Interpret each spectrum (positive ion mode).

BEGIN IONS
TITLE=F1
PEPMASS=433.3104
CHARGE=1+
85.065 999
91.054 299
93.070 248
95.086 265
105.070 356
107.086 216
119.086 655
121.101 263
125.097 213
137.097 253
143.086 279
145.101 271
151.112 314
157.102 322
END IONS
Best ion formula, uncertain: C30H41O2+. Retention 893 s.
Candidates for C30H42O3 [M+H-H2O]+, with the chance of each: CC(C=CC=C(C)C=CC1=C(C)CC(O)CC1(C)C)=CC=CC=C(C)C=CC(=O)C(C)(C)O (6%); CC(C=CC=C(C)C=CC12OC1(C)CC(O)CC2(C)C)=CC=CC=C(C)C=CC=C(C)CO (in silico) (5%); other (89%)
Fragment ions: 85.065 = C5H9O+; 91.054 = C7H7+; 93.070 = C7H9+; 95.086 = C7H11+; 105.070 = C8H9+; 107.086 = C8H11+; 119.086 = C9H11+; 121.101 = C9H13+; 125.097 = C8H13O+; 137.097 = C9H13O+; 143.086 = C11H11+; 145.101 = C11H13+; 151.112 = C10H15O+; 157.102 = C12H13+

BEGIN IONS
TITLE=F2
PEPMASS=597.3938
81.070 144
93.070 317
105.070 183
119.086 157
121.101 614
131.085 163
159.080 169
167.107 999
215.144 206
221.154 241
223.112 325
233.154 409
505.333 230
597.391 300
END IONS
Best ion formula, uncertain: C40H53O4+. Class: Prenol lipids. Retention 895 s.
Fragment ions: 81.070 = C6H9+; 93.070 = C7H9+; 105.070 = C8H9+; 119.086 = C9H11+; 121.101 = C9H13+; 131.085 = C10H11+; 159.080 = C11H11O+; 167.107 = C10H15O2+; 215.144 = C15H19O+; 221.154 = C14H21O2+; 223.112 = C16H15O+; 233.154 = C15H21O2+; 505.333 = C33H45O4+; 597.391 = C40H53O4+ precursor

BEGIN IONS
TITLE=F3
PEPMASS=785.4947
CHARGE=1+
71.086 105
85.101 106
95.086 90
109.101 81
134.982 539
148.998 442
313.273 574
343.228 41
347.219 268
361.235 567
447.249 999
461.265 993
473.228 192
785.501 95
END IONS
Fragments with one fitting formula: 109.101 C8H13+, 95.086 C7H11+, 85.101 C6H13+, 71.086 C5H11+. Formula: undetermined. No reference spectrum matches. Retention 915 s.

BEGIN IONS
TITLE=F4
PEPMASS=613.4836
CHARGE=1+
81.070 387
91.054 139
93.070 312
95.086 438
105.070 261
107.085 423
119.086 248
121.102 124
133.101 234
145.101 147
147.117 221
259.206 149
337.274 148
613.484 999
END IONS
Ion C39H65O5+, likely [M+H]+ of C39H64O5; structure open. This scan alone may not settle the call. Retention 927 s.
Fragment ions: 81.070 = C6H9+; 91.054 = C7H7+; 93.070 = C7H9+; 95.086 = C7H11+; 105.070 = C8H9+; 107.085 = C8H11+; 119.086 = C9H11+; 121.102 = C9H13+; 133.101 = C10H13+; 145.101 = C11H13+; 147.117 = C11H15+; 259.206 = C18H27O+; 337.274 = C21H37O3+; 613.484 = C39H65O5+ precursor

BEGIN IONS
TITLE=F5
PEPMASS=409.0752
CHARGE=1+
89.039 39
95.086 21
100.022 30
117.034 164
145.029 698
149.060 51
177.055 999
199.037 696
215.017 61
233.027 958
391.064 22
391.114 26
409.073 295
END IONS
[M+Na]+ of C16H18O11, probably O-Feruloylgalactaric acid, COc1cc(C=CC(=O)OC(C(=O)O)C(O)C(O)C(O)C(=O)O)ccc1O. Retention 934 s.
Candidates for C16H18O11 [M+Na]+, with the chance of each: O-Feruloylgalactaric acid, COc1cc(C=CC(=O)OC(C(=O)O)C(O)C(O)C(O)C(=O)O)ccc1O (84%); other (16%)
Fragment ions: 117.034 = C8H5O+; 145.029 = C9H5O2+; 149.060 = C9H9O2+; 177.055 = C10H9O3+ feruloyl acylium; 199.037 = C10H8NaO3+; 215.017 = C6H8NaO7+; 233.027 = C6H10NaO8+; 409.073 = C16H18NaO11+ precursor

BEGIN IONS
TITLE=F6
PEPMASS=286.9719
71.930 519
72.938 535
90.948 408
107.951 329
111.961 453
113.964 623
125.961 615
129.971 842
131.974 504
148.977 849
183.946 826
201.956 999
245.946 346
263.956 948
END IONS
Likely inorganic or metal-containing ion. Retention 959 s.

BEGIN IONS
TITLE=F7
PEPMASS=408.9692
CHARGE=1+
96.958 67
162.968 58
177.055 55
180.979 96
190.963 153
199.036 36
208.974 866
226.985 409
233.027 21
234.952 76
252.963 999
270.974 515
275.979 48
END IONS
Likely inorganic or metal-containing ion. Retention 959 s.

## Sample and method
Species named by the depositors: Solanum lycopersicum
Acquired on: Q Exactive
Material: soil
Extract: methanol-water (1:1)
Method: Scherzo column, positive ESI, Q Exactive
Title: Tomato Endophyte Positive Mode
Repository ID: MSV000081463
